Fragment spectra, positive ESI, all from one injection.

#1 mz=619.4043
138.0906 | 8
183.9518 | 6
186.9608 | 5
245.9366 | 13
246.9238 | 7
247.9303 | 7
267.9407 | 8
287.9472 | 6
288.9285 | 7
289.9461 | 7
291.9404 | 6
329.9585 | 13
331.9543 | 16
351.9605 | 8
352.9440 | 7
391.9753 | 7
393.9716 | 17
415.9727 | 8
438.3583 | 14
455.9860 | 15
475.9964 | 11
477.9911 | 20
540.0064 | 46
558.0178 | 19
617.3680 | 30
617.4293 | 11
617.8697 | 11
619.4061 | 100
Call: Best ion formula, uncertain: C30H60NaO11+. This scan alone may not settle the call. Much of the strong signal is not assigned to this ion. RT = 6.1 min

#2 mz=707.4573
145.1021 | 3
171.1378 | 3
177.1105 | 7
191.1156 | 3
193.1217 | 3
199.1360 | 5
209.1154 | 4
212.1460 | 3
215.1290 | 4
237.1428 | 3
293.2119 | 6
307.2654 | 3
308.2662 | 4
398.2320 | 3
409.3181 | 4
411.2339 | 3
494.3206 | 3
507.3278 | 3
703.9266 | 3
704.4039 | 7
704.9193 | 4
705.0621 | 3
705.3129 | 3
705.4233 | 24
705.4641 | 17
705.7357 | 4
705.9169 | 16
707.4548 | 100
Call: Best ion formula, uncertain: C34H68NaO13+. This scan alone may not settle the call. RT = 6.1 min

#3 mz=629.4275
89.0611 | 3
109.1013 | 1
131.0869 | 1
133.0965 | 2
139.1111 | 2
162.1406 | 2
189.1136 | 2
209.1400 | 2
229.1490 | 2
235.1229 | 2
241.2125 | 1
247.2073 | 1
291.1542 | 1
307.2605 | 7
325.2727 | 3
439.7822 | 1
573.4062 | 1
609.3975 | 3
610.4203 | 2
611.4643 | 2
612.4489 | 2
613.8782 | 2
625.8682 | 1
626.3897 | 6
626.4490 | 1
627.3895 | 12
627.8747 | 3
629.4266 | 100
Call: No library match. Formula: undetermined. Low-mass fragments fit 133.0965 C5H13N2O2+, 109.1013 C8H13+. RT = 6.1 min

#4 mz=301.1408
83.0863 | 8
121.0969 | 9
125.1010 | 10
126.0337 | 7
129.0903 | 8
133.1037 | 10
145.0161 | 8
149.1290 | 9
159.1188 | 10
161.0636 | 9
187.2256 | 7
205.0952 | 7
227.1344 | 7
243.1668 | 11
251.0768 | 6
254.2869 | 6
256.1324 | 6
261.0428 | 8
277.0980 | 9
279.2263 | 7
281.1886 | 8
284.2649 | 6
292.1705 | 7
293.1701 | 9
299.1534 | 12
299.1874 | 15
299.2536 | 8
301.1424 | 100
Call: Best ion formula, uncertain: C16H22NaO4+. This scan alone may not settle the call. RT = 6.1 min

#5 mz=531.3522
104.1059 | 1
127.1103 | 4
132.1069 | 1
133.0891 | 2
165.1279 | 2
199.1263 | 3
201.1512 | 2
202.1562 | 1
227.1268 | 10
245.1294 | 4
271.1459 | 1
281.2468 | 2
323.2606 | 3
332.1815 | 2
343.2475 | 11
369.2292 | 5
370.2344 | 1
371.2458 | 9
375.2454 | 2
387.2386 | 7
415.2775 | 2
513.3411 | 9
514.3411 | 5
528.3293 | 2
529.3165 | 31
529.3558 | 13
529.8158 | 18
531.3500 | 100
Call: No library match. Formula: undetermined. Mass differences fit H2O to 513.3411. Low-mass fragments fit 165.1279 C11H17O+. RT = 6.1 min

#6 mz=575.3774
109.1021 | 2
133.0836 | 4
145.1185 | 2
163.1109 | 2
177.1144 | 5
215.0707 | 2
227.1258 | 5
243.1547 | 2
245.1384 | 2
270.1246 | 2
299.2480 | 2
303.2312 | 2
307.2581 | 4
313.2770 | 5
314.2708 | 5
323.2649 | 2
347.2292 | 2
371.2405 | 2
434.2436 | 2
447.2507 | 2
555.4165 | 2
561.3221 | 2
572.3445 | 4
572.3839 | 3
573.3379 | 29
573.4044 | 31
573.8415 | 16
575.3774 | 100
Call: Best ion formula, uncertain: C28H56NaO10+. This scan alone may not settle the call. RT = 6.1 min

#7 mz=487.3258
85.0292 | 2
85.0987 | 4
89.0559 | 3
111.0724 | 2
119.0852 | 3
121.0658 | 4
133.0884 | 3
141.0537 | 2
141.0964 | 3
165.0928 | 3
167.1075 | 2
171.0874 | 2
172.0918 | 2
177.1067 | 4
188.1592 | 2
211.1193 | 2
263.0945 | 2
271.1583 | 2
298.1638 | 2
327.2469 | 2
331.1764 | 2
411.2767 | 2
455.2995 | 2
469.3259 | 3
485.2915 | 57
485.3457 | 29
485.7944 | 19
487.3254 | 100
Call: Best ion formula, uncertain: C24H48NaO8+. Another ion of the same compound would help confirm this. Much of the strong signal is not assigned to this ion. RT = 6.1 min

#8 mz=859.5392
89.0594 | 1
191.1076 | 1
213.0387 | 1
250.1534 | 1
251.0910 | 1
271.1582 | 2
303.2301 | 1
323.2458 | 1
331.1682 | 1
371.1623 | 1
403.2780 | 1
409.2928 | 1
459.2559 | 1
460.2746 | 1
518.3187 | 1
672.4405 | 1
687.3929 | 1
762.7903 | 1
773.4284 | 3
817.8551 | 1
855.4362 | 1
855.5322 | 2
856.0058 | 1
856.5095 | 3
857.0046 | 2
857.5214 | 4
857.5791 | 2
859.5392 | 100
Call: Best ion formula, uncertain: C43H80NaO15+. This scan alone may not settle the call. RT = 6.1 min

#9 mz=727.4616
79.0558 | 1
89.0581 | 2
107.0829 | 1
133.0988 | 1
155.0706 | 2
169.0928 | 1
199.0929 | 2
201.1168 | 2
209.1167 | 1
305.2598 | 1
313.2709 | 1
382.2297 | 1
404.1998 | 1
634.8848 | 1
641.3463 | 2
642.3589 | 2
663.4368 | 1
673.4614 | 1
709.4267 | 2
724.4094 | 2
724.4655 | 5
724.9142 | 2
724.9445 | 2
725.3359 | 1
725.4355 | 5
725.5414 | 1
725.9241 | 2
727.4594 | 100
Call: Best ion formula, uncertain: C39H67O12+. This scan alone may not settle the call. RT = 6.2 min

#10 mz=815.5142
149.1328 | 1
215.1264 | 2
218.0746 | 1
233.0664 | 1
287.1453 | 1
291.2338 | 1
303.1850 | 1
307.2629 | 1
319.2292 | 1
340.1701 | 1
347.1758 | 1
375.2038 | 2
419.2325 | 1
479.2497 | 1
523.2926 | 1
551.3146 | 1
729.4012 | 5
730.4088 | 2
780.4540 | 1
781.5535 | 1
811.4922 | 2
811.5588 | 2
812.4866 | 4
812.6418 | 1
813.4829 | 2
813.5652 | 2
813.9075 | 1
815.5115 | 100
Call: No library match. Formula: undetermined. Low-mass fragments fit 149.1328 C11H17+. RT = 6.2 min

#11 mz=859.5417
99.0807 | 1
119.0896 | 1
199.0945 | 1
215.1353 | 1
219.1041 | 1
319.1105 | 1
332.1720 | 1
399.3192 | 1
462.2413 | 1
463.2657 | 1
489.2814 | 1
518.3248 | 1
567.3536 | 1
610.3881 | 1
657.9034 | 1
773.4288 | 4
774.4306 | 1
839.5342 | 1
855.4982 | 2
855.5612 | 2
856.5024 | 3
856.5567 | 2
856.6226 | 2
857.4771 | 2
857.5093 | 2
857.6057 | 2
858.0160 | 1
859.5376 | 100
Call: Best ion formula, uncertain: C43H80NaO15+. This scan alone may not settle the call. RT = 6.2 min

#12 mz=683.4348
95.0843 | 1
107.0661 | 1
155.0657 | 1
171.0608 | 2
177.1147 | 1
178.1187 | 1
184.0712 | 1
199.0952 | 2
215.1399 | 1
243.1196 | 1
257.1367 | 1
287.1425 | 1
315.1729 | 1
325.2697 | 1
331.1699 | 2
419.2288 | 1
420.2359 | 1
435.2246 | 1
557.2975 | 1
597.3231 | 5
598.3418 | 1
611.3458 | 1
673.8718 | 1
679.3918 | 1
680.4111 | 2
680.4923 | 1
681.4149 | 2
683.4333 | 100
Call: Best ion formula, uncertain: C37H63O11+. RT = 6.2 min

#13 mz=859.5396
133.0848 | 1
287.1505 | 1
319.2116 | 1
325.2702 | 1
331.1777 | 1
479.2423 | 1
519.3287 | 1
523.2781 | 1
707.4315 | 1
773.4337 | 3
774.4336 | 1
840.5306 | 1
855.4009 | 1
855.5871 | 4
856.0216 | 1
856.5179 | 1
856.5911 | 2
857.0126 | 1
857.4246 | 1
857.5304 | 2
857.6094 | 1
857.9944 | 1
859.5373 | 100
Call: Best ion formula, uncertain: C43H80NaO15+. This scan alone may not settle the call. RT = 6.2 min

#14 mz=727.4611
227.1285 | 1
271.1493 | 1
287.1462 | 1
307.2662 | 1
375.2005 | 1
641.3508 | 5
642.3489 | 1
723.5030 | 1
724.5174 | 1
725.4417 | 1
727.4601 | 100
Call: Likely formula C39H66O12 ([M+H]+, ion C39H67O12+). This scan alone may not settle the call. Confidence 0.71. RT = 6.2 min.
Peaks:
  727.4601: C39H67O12+ precursor
  641.3508: C33H53O12+ loss of C6H14
  375.2005: C18H31O8+
  271.1493: C21H19+
  227.1285: C12H19O4+
Possible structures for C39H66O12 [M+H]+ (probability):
  CCC(=O)OC(C(C)C(=O)OC)C(C)C1OC2(CCC(C)(C3CCC(C)(C4OC(C5OC(CO)(OC)C(C)CC5C)CC4C)O3)O2)CC(O)C1C (25%)
  CCC1(C2OC(C3OC(O)(CO)C(C)CC3C)CC2C)CCC(C2(C)CCC3(CC(O)C(C)C(C(C)C(OC)C(C)C(=O)OCC4CO4)O3)O2)O1 (9%)
  CCC(=O)OC1CC2(CCC(C)(C3CCC(CC)(C4OC(C5OC(O)(CO)C(C)CC5C)CC4C)O3)O2)OC(C(C)C(OC)C(C)C(=O)O)C1C (5%)
  CCC1(C2OC(C3OC(CO)(OCC4CO4)C(C)CC3C)CC2C)CCC(C2(C)CCC3(CC(O)C(C)C(C(C)C(OC)C(C)C(=O)O)O3)O2)O1 (3%)
  none of these (58%)

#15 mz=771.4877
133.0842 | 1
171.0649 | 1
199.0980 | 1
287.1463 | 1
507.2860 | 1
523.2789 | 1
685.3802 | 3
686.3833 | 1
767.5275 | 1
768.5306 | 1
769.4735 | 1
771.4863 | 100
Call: Best ion formula, uncertain: C41H71O13+. This scan alone may not settle the call. RT = 6.2 min

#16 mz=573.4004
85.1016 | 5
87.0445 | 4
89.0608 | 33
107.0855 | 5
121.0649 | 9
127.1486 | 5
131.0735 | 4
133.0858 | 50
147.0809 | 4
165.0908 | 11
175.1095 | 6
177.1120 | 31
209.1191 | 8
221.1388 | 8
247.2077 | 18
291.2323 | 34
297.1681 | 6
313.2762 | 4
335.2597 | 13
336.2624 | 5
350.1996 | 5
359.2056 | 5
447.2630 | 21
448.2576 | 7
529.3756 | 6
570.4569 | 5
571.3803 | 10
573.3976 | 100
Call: Likely formula C31H56O9 ([M+H]+, ion C31H57O9+). Confidence 0.79. RT = 6.3 min.
Peaks:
  573.3976: C31H57O9+ precursor
  529.3756: C29H53O8+ loss of C2H4O
  359.2056: C18H31O7+
  335.2597: C21H35O3+
  291.2323: C19H31O2+
  165.0908: C10H13O2+
  147.0809: C10H11O+
  127.1486: C9H19+
  121.0649: C8H9O+
  107.0855: C8H11+
  87.0445: C4H7O2+
  85.1016: C6H13+
Possible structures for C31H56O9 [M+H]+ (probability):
  CCCCCCC(C)(C)c1ccc(OCCOCCOCCOCCOCCOCCOCCOCCO)cc1 (18%)
  CCCCCCCCCc1ccc(OCCOCCOCCOCCOCCOCCOCCOCCO)cc1 (15%)
  none of these (67%)

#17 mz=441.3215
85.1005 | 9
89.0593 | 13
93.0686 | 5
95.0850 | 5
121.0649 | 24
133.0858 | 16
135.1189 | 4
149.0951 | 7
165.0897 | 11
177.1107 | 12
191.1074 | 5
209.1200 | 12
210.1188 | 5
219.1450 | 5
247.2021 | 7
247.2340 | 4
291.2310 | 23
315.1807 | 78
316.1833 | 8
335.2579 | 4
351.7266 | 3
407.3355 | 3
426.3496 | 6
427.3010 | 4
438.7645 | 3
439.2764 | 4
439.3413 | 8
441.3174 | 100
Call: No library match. Formula: undetermined. Low-mass fragments fit 133.0858 C6H13O3+, 121.0649 C8H9O+, 95.0850 C7H11+, 89.0593 C4H9O2+, 85.1005 C6H13+. Commonly read as 133.0858 (polyethylene glycol unit), 89.0593 (polyethylene glycol unit), though other structures fit. RT = 6.3 min

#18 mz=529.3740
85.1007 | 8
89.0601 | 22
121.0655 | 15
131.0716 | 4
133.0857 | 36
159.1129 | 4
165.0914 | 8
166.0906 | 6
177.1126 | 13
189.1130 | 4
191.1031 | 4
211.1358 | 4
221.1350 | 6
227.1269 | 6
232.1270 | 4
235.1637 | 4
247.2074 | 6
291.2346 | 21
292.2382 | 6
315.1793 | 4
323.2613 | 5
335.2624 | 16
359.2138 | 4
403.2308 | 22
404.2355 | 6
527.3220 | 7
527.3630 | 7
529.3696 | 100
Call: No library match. Formula: undetermined. Low-mass fragments fit 159.1129 C7H15N2O2+, 121.0655 C8H9O+, 89.0601 C4H9O2+, 85.1007 C6H13+. Commonly read as 89.0601 (polyethylene glycol unit), though other structures fit. RT = 6.3 min

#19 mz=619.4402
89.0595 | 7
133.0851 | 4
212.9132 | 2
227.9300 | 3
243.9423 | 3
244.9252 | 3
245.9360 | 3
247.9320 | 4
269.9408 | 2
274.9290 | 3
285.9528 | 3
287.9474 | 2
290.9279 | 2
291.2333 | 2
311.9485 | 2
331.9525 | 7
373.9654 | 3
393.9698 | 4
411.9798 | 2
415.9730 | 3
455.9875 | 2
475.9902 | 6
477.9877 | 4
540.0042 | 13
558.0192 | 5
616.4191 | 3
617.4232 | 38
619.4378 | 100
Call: Best ion formula, uncertain: C31H64NaO10+. Another ion of the same compound would help confirm this. RT = 6.3 min
